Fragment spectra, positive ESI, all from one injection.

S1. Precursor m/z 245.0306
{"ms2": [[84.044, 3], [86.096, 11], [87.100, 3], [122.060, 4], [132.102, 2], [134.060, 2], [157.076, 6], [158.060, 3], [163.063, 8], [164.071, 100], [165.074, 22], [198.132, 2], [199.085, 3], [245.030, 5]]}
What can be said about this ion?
No confident formula. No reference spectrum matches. RT = 2.3 min

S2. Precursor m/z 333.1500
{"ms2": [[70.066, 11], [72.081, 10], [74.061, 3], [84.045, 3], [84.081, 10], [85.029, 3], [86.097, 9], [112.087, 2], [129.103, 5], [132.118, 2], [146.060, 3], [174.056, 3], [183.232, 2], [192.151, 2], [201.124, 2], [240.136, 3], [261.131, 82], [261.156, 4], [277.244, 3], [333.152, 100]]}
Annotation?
Low-mass fragments fit 129.103 C6H13N2O+, 86.097 C5H12N+, 84.081 C5H10N+, 72.081 C4H10N+, 70.066 C4H8N+. No confident formula. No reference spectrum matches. RT = 2.3 min

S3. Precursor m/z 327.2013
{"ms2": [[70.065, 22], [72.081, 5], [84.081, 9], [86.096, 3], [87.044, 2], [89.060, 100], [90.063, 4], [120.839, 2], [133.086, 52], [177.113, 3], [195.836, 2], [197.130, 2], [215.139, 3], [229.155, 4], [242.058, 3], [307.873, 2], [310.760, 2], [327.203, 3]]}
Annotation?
Low-mass fragments fit 133.086 C6H13O3+, 89.060 C4H9O2+, 84.081 C5H10N+, 70.065 C4H8N+. Often a marker: 133.086 (polyethylene glycol unit), 89.060 (polyethylene glycol unit), 70.065 (proline immonium); isomers are possible. No confident formula. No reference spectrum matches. RT = 2.2 min

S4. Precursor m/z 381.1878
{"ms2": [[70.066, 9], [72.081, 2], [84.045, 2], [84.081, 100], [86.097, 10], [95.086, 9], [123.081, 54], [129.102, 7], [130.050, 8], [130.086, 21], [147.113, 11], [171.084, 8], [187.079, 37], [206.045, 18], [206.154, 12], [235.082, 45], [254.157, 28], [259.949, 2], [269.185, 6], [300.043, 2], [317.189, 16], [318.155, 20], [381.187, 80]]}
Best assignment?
Ranked ion formulas (unconfirmed): C16H33N2O4S2+ (score 0.59, explains 98%). If right, neutral C16H32N2O4S2, [M+H]+. Under C16H33N2O4S2+: main product ions: 318.155 C15H28NO2S2+, 317.189 C15H29N2O3S+, 269.185 C14H25N2O3+, 254.157 C14H24NOS+, 235.082 C10H19O2S2+, 206.154 C13H20NO+, 187.079 C9H15O2S+, 171.084 C9H15OS+, 147.113 C6H15N2O2+, 130.086 C6H12NO2+, 130.050 C5H8NO3+, 129.102 C6H13N2O+, 123.081 C8H11O+, 95.086 C7H11+, 86.097 C5H12N+, 84.081 C5H10N+, 70.066 C4H8N+. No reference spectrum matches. RT = 2.2 min

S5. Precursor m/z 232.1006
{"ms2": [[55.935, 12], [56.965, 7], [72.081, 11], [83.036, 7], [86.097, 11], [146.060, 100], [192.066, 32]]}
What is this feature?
Low-mass fragments fit 86.097 C5H12N+, 72.081 C4H10N+. No confident formula. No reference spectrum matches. RT = 2.3 min

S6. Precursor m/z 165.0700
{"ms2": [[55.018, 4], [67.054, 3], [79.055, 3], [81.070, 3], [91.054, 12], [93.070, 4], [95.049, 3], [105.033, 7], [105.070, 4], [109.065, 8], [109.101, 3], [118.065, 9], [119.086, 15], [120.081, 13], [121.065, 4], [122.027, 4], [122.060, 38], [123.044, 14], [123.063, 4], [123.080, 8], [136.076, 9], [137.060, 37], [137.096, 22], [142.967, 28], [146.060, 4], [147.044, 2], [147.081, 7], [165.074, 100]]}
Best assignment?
No confident formula. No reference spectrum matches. RT = 2.3 min

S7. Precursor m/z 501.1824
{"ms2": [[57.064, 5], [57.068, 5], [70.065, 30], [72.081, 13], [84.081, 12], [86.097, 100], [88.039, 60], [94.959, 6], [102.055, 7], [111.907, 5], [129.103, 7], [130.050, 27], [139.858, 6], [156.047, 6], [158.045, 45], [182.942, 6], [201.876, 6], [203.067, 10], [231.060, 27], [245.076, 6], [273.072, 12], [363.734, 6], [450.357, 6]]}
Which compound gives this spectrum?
Low-mass fragments fit 158.045 C6H8NO4+, 130.050 C5H8NO3+, 129.103 C6H13N2O+, 102.055 C4H8NO2+, 88.039 C3H6NO2+, 86.097 C5H12N+, 84.081 C5H10N+, 72.081 C4H10N+, 70.065 C4H8N+. Often a marker: 86.097 (leucine or isoleucine immonium), 70.065 (proline immonium); isomers are possible. Ranked ion formulas (unconfirmed): C20H29N4O11+ (score 0.11, explains 78%). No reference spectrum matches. RT = 2.2 min

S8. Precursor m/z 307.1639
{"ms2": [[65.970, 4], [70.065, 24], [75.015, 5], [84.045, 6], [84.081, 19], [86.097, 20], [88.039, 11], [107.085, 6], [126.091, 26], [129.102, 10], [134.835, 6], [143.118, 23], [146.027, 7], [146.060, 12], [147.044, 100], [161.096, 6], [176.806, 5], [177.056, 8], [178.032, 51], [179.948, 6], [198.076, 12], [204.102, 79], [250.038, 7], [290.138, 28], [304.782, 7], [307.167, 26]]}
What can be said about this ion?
Neutral losses: NH3 to 290.138. Low-mass fragments fit 129.102 C6H13N2O+, 126.091 C7H12NO+, 107.085 C8H11+, 88.039 C3H6NO2+, 86.097 C5H12N+, 84.081 C5H10N+, 84.045 C4H6NO+, 70.065 C4H8N+. Often a marker: 86.097 (leucine or isoleucine immonium), 84.081 (lysine or pipecolate immonium), 70.065 (proline immonium); isomers are possible. No confident formula. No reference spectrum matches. RT = 2.3 min

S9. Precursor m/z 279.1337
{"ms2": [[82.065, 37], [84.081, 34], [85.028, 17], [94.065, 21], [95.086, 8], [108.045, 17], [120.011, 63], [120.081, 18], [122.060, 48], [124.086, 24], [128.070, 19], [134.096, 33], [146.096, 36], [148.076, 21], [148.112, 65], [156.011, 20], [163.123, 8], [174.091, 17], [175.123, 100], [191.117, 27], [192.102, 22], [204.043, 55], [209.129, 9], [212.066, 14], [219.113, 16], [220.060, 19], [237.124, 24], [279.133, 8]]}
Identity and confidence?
Ion formula probably C14H19N2O4+. Estimated probability 0.52. RT = 2.3 min.
Peaks: 279.133 C14H19N2O4+ precursor | 237.124 C12H17N2O3+ loss of C2H2O | 220.060 C11H10NO4+ loss of C3H9N | 219.113 C12H15N2O2+ loss of C2H4O2 | 209.129 C11H17N2O2+ loss of C3H2O2 | 192.102 C11H14NO2+ loss of C3H5NO2 | 191.117 C11H15N2O+ loss of C3H4O3 | 175.123 C11H15N2+ | 174.091 C11H12NO+ | 163.123 C10H15N2+ | 148.112 C10H14N+ | 148.076 C9H10NO+ | 146.096 C10H12N+ | 134.096 C9H12N+ | 128.070 C6H10NO2+ | 122.060 C7H8NO+ | 120.081 C8H10N+ | 108.045 C6H6NO+ | 95.086 C7H11+ | 94.065 C6H8N+ | 85.028 C4H5O2+ | 84.081 C5H10N+ | 82.065 C5H8N+

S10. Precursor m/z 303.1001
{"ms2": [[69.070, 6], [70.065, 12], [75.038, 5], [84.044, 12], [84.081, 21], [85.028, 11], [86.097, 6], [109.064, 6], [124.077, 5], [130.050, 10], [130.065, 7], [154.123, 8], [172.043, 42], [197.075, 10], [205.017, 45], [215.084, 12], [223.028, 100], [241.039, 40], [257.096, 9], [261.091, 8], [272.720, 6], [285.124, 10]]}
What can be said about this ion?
Low-mass fragments fit 154.123 C9H16NO+, 130.065 C9H8N+, 130.050 C5H8NO3+, 86.097 C5H12N+, 85.028 C4H5O2+, 84.081 C5H10N+, 84.044 C4H6NO+, 70.065 C4H8N+, 69.070 C5H9+. Often a marker: 84.081 (lysine or pipecolate immonium); isomers are possible. No confident formula. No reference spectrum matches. RT = 2.2 min

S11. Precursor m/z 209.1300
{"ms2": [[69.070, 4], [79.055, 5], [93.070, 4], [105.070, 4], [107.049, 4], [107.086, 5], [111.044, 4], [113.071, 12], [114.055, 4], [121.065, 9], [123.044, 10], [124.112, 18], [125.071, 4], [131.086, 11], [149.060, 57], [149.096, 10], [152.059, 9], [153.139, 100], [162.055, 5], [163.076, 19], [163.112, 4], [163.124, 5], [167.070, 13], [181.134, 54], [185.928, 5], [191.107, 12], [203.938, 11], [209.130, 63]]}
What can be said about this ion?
Low-mass fragments fit 153.139 C9H17N2+, 149.096 C10H13O+, 131.086 C10H11+, 124.112 C8H14N+, 123.044 C7H7O2+, 121.065 C8H9O+, 113.071 C5H9N2O+. No confident formula. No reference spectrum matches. RT = 2.3 min

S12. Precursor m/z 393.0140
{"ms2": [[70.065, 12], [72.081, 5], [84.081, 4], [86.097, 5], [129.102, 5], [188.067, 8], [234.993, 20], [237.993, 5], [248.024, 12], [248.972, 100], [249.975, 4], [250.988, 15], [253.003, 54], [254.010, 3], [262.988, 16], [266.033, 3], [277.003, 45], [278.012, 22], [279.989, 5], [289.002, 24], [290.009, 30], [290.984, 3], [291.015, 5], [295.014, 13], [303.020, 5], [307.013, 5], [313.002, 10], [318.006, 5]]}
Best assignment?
Low-mass fragments fit 129.102 C6H13N2O+, 86.097 C5H12N+, 70.065 C4H8N+. No confident formula. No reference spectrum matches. RT = 2.3 min

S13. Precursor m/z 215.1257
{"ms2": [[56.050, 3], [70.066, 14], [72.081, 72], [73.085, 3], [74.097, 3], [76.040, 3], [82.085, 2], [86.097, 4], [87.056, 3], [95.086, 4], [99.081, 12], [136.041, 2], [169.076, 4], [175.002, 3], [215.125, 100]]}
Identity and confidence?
Low-mass fragments fit 86.097 C5H12N+, 72.081 C4H10N+, 70.066 C4H8N+. Often a marker: 70.066 (proline immonium); isomers are possible. No confident formula. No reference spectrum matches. RT = 2.2 min

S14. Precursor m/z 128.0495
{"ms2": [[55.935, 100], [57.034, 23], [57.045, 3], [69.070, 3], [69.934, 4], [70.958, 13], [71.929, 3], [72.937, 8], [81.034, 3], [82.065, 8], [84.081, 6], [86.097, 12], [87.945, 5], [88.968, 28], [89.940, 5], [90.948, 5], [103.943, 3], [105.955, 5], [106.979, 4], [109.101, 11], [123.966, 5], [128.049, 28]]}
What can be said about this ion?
Ion formula probably C9H6N+. This ion alone may not settle the call. Much of the strong signal is not assigned to this ion. RT = 2.3 min

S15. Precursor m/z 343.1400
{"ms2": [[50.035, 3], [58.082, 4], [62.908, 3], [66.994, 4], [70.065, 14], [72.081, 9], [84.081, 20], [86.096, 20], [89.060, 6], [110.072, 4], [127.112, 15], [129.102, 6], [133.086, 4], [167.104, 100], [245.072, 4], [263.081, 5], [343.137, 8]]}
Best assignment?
Low-mass fragments fit 129.102 C6H13N2O+, 127.112 C8H15O+, 89.060 C4H9O2+, 86.096 C5H12N+, 84.081 C5H10N+, 72.081 C4H10N+, 70.065 C4H8N+. Often a marker: 86.096 (leucine or isoleucine immonium), 84.081 (lysine or pipecolate immonium); isomers are possible. No confident formula. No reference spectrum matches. RT = 2.3 min

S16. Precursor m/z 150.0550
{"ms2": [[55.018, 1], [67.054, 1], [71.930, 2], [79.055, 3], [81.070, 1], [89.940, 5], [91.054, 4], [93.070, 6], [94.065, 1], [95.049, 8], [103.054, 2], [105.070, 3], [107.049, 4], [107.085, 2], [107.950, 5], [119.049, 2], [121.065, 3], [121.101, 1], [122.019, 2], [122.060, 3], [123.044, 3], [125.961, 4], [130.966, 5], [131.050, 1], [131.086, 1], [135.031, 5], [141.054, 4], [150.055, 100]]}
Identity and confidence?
Likely formula C8H7NO2 ([M+H]+, ion C8H8NO2+). RT = 2.3 min

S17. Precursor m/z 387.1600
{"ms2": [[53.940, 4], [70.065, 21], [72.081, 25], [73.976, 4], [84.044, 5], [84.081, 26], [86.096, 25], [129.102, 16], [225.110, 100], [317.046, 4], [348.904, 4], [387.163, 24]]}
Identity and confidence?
Low-mass fragments fit 129.102 C6H13N2O+, 86.096 C5H12N+, 84.081 C5H10N+, 72.081 C4H10N+, 70.065 C4H8N+. Often a marker: 86.096 (leucine or isoleucine immonium), 84.081 (lysine or pipecolate immonium), 70.065 (proline immonium); isomers are possible. Ranked ion formulas (unconfirmed): C18H23N6O2S+ (score 0.37, explains 82%). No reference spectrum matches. RT = 2.2 min

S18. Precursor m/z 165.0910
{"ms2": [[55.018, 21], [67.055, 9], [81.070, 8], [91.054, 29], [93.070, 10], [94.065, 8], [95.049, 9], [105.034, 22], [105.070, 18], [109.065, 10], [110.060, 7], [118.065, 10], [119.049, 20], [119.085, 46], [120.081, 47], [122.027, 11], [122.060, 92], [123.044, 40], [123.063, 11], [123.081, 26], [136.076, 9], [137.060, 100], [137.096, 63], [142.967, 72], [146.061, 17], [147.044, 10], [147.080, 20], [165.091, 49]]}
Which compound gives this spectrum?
Neutral losses: CO to 137.096, C2H4 to 137.060, C3H6 to 123.044, CH2O2 to 119.085. Low-mass fragments fit 137.096 C9H13O+, 136.076 C8H10NO+, 123.081 C8H11O+, 123.044 C7H7O2+, 122.060 C7H8NO+, 120.081 C8H10N+, 119.085 C9H11+, 118.065 C8H8N+, 110.060 C6H8NO+, 109.065 C7H9O+, 105.070 C8H9+, 95.049 C6H7O+, 94.065 C6H8N+, 93.070 C7H9+, 91.054 C7H7+, 81.070 C6H9+, 67.055 C5H7+, 55.018 C3H3O+. Often a marker: 120.081 (phenylalanine immonium), 91.054 (benzyl or tropylium); isomers are possible. No confident formula. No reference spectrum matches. RT = 2.2 min

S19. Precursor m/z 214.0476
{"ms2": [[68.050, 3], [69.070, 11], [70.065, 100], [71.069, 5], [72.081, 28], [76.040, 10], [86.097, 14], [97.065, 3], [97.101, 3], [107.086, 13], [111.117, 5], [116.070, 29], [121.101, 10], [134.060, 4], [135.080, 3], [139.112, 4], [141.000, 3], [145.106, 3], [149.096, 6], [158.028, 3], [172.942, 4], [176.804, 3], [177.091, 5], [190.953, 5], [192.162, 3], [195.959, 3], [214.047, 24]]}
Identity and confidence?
Ion formula probably C10H9NNaO3+. This ion alone may not settle the call. RT = 2.3 min

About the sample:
Source: Mus musculus
Mass spectrometer: Q Exactive
Preparation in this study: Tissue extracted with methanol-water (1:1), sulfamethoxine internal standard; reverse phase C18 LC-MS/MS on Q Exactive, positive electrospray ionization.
This injection: method: C18 reverse phase, positive ESI, Q Exactive; material: kidney; extract: methanol-water (1:1); sex: female
Title: ABX 3D Mouse Plates 17-21
